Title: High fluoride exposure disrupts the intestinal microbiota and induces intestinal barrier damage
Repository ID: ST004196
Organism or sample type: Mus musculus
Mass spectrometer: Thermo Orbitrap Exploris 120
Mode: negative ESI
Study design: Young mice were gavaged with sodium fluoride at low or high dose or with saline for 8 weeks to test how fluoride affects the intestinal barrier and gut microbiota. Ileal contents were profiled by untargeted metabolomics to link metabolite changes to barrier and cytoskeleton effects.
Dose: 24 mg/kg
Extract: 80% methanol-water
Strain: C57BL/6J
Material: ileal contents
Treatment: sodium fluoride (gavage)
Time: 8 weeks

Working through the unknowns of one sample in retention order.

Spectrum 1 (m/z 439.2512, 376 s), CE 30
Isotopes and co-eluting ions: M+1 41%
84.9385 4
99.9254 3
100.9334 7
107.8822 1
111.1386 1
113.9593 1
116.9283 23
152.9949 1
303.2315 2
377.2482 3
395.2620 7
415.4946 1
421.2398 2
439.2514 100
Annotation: Neutral losses: H2O to 421.2398, CO2 to 395.2620. No formula scored well. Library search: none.

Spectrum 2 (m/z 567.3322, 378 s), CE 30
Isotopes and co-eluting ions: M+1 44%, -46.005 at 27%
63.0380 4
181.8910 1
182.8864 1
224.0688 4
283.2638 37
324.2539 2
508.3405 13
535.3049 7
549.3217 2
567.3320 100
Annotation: Neutral losses: CH4O to 535.3049. Tentative formulas, best first: C26H53N2O7P2-, score 0.22. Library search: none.

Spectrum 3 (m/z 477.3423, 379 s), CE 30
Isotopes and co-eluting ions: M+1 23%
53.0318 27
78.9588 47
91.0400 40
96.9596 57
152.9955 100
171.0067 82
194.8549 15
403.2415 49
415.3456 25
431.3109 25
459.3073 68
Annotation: Ion formula probably C25H49O8-. A better scan would help confirm this.

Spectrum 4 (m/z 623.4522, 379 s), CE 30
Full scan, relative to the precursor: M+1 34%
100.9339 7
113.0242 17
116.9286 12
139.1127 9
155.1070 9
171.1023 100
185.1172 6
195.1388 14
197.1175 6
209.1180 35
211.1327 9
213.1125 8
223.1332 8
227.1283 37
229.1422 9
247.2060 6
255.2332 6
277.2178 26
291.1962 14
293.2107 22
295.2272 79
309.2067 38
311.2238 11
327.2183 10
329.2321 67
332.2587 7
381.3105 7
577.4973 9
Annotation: By mass alone: 171.1023 C9H15O3-, 155.1070 C9H15O2-, 139.1127 C9H15O-, 113.0242 C5H5O3-. Tentative formulas, best first: C37H59N4O4-, score 0.11. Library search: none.

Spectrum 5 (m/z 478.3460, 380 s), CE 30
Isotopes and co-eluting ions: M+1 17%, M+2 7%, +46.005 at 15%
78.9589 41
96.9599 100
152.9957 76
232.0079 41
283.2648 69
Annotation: Ion formula probably C25H49O8-. The selected precursor is its M+1 isotope peak.

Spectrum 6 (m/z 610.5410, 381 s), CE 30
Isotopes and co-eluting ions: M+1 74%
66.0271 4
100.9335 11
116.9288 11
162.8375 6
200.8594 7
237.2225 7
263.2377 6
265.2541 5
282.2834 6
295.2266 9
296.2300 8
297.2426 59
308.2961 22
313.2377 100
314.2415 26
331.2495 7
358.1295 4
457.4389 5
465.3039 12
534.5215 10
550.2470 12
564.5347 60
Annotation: Ion formula probably C37H72NO5-.
Peaks:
- 237.2225 C16H29O-
- 263.2377 C18H31O-
- 265.2541 C18H33O-
- 295.2266 C18H31O3-
- 297.2426 C18H33O3-
- 308.2961 C20H38NO-
- 313.2377 C18H33O4-
- 564.5347 C36H70NO3-

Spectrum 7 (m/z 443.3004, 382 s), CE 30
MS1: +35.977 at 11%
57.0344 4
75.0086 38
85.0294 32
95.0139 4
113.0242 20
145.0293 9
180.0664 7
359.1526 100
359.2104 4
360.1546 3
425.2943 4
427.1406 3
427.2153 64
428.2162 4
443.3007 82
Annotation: By mass alone: 113.0242 C5H5O3-, 85.0294 C4H5O2-, 75.0086 C2H3O3-. No formula scored well. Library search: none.

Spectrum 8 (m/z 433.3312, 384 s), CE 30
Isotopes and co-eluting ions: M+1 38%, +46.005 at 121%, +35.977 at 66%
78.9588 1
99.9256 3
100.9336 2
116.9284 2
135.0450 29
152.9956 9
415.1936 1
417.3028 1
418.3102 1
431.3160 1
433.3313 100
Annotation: Ion C27H45O4-, likely [M-H]- of C27H46O4; structure open. This ion alone may not settle the call.
Peaks:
- 135.0450 C8H7O2-
- 433.3313 C27H45O4- (precursor)

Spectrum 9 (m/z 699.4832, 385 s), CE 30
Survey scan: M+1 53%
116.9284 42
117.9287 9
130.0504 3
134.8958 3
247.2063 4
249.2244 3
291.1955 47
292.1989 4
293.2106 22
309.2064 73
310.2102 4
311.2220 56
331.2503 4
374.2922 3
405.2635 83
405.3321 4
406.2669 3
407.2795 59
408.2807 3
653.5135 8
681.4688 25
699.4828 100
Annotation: Ion formula probably C42H67O8-.
Peaks:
- 247.2063 C17H27O-
- 291.1955 C18H27O3-
- 309.2064 C18H29O4-
- 311.2220 C18H31O4-
- 405.2635 C24H37O5-
- 407.2795 C24H39O5-
- 699.4828 C42H67O8- (precursor)

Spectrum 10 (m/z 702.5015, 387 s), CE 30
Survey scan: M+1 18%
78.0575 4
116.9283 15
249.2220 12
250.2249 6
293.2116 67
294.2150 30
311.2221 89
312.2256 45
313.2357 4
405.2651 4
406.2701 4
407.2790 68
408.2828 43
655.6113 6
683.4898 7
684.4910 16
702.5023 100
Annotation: Ion C42H69O8-, likely [M-H]- of C42H70O8; structure open. The selected precursor is its M+1 isotope peak.

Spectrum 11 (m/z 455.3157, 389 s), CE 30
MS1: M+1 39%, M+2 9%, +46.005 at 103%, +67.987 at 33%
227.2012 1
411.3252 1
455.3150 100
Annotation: Ion C29H43O4-, likely [M-H]- of C29H44O4; structure open.
Peaks:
- 227.2012 C14H27O2-
- 411.3252 C28H43O2-
- 455.3150 C29H43O4- (precursor)

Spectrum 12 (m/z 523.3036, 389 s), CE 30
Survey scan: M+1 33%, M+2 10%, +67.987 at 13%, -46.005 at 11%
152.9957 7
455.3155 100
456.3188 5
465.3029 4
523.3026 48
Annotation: Ion formula probably C30H44NaO6-. This ion alone may not settle the call.
Peaks:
- 455.3155 C29H43O4-
- 523.3026 C30H44NaO6- (precursor)

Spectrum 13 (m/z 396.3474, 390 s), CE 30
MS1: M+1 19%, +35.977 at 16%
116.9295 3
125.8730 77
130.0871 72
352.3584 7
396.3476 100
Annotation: The ion is C24H46NO3-.

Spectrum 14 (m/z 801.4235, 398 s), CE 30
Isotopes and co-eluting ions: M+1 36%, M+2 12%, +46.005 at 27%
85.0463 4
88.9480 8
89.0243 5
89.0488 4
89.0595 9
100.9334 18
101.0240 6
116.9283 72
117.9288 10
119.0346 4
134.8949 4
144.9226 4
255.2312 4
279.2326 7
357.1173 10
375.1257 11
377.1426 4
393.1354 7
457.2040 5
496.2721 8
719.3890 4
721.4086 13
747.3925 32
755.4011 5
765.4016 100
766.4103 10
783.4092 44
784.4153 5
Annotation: Neutral losses: 2 H2O to 765.4016, 3 H2O to 747.3925. By mass alone: 101.0240 C4H5O3-. No formula scored well. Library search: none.

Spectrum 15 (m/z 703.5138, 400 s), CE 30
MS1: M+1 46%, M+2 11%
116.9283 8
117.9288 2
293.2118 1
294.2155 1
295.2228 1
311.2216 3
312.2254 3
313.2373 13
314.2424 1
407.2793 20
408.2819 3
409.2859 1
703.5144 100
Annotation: Ion C42H71O8-, likely [M-H]- of C42H72O8; structure open. Class: Steroids and steroid derivatives.
Peaks:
- 311.2216 C18H31O4-
- 313.2373 C18H33O4-
- 407.2793 C24H39O5-
- 703.5144 C42H71O8- (precursor)
Ranked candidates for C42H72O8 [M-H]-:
- CC(CCC(=O)O)C1CCC2C3C(O)CC4CC(OC(=O)CCCCCCCCCCCCCCCCC(=O)O)CCC4(C)C3CC(O)C12C (in silico), p=11%
- CC(CCC(=O)OC(=O)CCCCCCCCCCCCCCCCC(=O)O)C1CCC2C3C(O)CC4CC(O)CCC4(C)C3CC(O)C12C (in silico), p=7%
- something else, p=82%
